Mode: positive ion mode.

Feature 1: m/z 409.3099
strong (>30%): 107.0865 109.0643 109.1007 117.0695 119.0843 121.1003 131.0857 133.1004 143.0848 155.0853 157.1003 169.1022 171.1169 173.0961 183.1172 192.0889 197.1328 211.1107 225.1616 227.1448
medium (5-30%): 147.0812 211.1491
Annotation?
Tentative composition C28H41O2+. RT 15.3 min.

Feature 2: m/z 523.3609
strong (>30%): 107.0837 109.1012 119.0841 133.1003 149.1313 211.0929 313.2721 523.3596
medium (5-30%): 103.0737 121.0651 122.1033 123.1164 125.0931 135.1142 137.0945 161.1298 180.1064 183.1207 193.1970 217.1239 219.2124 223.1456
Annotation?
Small ions: 149.1313 C11H17+, 123.1164 C9H15+, 121.0651 C8H9O+, 109.1012 C8H13+. RT 15.4 min.

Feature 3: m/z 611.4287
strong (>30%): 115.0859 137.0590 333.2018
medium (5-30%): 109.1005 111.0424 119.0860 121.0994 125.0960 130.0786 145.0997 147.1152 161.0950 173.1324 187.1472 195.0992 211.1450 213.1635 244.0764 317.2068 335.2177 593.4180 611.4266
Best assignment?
Tentative composition C36H60NaO6+. RT 15.4 min.

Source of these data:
Species: Oldenlandia diffusa
Instrument: 6545 Q-TOF LC/MS
Preparation in this study: 50% ethanol extract; LC-Q-TOF (Agilent 6545), positive ion mode, data-dependent acquisition.
Material: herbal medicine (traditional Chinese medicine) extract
Extract: 50% ethanol
Data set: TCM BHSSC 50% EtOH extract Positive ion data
